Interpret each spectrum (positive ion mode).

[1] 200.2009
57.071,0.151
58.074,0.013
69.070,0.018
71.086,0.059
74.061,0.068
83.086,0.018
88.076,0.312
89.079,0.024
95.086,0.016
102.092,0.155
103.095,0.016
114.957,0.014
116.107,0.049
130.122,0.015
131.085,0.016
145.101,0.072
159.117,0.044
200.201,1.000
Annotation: Small ions: 116.107 C6H14NO+, 102.092 C5H12NO+, 88.076 C4H10NO+, 83.086 C6H11+, 74.061 C3H8NO+, 71.086 C5H11+, 69.070 C5H9+. Observed at 5.4 min.

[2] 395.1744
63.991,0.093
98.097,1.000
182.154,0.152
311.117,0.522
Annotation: Small ions: 98.097 C6H12N+. Observed at 5.4 min.

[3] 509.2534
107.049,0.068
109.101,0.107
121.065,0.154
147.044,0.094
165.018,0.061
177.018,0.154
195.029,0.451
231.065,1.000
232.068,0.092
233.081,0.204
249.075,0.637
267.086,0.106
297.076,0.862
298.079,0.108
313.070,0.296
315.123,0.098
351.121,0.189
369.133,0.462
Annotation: Small ions: 165.018 C8H5O4+, 121.065 C8H9O+, 109.101 C8H13+, 107.049 C7H7O+. Observed at 5.4 min.

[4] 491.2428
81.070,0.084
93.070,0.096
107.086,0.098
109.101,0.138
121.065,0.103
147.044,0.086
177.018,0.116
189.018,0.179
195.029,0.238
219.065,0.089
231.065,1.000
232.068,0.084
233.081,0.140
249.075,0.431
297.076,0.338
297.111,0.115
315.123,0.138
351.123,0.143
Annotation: Small ions: 121.065 C8H9O+, 109.101 C8H13+, 107.086 C8H11+, 93.070 C7H9+, 81.070 C6H9+. Observed at 5.4 min.

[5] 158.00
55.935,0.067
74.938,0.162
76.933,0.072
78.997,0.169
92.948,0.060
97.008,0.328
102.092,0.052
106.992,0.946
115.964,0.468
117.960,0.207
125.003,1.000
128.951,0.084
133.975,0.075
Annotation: Reads as inorganic or metal-containing ion. A better scan would help confirm this. Observed at 5.4 min.

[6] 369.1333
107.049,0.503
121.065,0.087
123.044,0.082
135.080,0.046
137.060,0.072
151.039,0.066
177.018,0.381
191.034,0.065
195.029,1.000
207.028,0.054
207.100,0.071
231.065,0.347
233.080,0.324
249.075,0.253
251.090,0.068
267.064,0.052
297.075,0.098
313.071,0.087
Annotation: Small ions: 123.044 C7H7O2+, 121.065 C8H9O+, 107.049 C7H7O+. Observed at 5.4 min.

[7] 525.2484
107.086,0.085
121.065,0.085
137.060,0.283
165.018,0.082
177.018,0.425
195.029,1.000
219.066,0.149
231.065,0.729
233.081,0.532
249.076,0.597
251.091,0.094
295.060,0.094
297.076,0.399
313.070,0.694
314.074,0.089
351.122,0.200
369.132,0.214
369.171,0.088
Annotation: Small ions: 121.065 C8H9O+, 107.086 C8H11+. Observed at 5.4 min.

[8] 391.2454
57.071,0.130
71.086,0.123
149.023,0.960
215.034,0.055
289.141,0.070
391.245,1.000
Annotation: Small ions: 71.086 C5H11+. Observed at 5.4 min.

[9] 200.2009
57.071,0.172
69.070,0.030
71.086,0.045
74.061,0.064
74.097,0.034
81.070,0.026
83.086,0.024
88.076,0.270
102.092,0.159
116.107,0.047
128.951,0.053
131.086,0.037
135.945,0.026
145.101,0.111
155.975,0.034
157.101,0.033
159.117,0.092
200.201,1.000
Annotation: Small ions: 116.107 C6H14NO+, 102.092 C5H12NO+, 88.076 C4H10NO+, 83.086 C6H11+, 74.097 C4H12N+, 74.061 C3H8NO+, 71.086 C5H11+, 69.070 C5H9+. Observed at 5.4 min.

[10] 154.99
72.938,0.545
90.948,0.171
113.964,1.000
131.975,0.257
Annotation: Reads as inorganic or metal-containing ion. Observed at 5.4 min.

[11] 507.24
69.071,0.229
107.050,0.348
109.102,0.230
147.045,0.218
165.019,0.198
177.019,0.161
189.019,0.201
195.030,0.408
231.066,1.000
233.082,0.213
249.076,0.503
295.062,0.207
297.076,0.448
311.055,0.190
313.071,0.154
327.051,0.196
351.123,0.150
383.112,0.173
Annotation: Small ions: 109.102 C8H13+. Observed at 5.5 min.

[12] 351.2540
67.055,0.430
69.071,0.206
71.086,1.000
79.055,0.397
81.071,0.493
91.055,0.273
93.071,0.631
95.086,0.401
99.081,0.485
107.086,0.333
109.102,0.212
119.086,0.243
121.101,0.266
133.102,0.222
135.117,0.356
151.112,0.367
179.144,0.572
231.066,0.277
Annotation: Small ions: 151.112 C10H15O+, 135.117 C10H15+, 133.102 C10H13+, 119.086 C9H11+, 109.102 C8H13+, 107.086 C8H11+, 99.081 C6H11O+, 95.086 C7H11+, 93.071 C7H9+, 91.055 C7H7+. Possible markers: 91.055 (benzyl or tropylium). Observed at 5.5 min.

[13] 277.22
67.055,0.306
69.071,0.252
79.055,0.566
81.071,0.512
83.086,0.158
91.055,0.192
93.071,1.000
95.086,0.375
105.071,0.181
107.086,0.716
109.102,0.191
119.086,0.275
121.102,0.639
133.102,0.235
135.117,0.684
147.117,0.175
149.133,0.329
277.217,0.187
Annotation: No confident match or formula. Observed at 5.5 min.

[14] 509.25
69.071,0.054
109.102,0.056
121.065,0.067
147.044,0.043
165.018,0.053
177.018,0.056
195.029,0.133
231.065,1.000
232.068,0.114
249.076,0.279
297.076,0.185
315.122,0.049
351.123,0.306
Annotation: Small ions: 121.065 C8H9O+, 109.102 C8H13+, 69.071 C5H9+. Observed at 5.5 min.

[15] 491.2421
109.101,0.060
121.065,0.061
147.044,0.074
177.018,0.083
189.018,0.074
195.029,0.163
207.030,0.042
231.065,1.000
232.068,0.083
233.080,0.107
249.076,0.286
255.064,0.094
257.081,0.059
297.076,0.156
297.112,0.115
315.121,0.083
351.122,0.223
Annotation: Small ions: 121.065 C8H9O+, 109.101 C8H13+. Observed at 5.5 min.

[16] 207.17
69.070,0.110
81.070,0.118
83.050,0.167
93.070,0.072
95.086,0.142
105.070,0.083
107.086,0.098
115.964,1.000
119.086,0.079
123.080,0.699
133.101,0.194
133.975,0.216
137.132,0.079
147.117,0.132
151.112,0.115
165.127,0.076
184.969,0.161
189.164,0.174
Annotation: No confident match or formula. Observed at 5.5 min.

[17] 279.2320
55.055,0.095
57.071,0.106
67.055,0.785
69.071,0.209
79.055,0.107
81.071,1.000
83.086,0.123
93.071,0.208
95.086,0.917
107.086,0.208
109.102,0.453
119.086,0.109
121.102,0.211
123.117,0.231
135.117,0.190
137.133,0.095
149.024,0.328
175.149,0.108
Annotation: Small ions: 137.133 C10H17+, 135.117 C10H15+, 123.117 C9H15+, 119.086 C9H11+, 109.102 C8H13+, 107.086 C8H11+, 95.086 C7H11+, 93.071 C7H9+, 83.086 C6H11+, 79.055 C6H7+. Observed at 5.5 min.

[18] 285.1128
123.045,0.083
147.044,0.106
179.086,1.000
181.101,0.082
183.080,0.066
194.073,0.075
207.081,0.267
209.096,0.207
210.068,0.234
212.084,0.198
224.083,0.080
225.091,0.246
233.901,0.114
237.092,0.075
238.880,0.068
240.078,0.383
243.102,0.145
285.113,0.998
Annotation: Small ions: 123.045 C7H7O2+. Observed at 5.5 min.

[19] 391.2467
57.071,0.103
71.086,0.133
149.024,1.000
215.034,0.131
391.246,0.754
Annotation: No annotation. Observed at 5.5 min.

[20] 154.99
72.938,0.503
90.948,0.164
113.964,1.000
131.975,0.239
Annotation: Reads as inorganic or metal-containing ion. Observed at 5.5 min.

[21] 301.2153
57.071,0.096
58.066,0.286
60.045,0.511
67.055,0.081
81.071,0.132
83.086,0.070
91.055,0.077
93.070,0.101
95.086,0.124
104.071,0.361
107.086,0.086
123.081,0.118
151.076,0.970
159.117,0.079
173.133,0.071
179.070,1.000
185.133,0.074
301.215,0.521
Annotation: Small ions: 173.133 C13H17+, 159.117 C12H15+, 151.076 C9H11O2+, 107.086 C8H11+, 95.086 C7H11+, 93.070 C7H9+. Observed at 5.5 min.

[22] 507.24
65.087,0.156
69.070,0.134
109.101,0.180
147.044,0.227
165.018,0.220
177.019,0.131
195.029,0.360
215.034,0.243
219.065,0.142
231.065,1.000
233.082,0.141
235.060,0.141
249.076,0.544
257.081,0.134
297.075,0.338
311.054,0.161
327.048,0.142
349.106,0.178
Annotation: Small ions: 109.101 C8H13+, 69.070 C5H9+. Observed at 5.5 min.

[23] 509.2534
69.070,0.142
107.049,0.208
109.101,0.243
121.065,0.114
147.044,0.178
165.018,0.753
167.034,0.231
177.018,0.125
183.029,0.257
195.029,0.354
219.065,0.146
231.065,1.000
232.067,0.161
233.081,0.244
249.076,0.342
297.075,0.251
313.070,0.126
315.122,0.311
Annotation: Small ions: 165.018 C8H5O4+, 121.065 C8H9O+, 109.101 C8H13+, 107.049 C7H7O+, 69.070 C5H9+. Observed at 5.5 min.

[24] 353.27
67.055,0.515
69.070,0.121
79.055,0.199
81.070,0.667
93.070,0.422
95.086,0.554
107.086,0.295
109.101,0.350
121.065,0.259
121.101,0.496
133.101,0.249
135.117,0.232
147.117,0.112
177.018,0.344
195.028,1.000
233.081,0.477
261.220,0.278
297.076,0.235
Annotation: Small ions: 147.117 C11H15+, 135.117 C10H15+, 133.101 C10H13+, 121.065 C8H9O+, 109.101 C8H13+, 107.086 C8H11+, 95.086 C7H11+, 93.070 C7H9+, 81.070 C6H9+, 79.055 C6H7+, 69.070 C5H9+, 67.055 C5H7+. Observed at 5.5 min.

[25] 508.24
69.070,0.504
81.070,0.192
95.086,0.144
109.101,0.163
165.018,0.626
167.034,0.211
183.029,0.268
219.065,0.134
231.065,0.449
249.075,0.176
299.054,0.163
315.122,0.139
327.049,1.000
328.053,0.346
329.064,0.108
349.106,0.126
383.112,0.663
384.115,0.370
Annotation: Small ions: 165.018 C8H5O4+, 109.101 C8H13+, 95.086 C7H11+, 81.070 C6H9+, 69.070 C5H9+. Observed at 5.5 min.

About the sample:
Organism: Euphorbiaceae
MS platform: Q-Exactive Plus
Preparation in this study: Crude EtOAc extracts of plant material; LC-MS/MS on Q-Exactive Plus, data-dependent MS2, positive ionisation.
Method: Q-Exactive Plus, ddMS2, positive mode
Setting: New Caledonia
Extract: ethyl acetate
Material: plant crude extract
Project: New Caledonian Euphorbiaceae part2
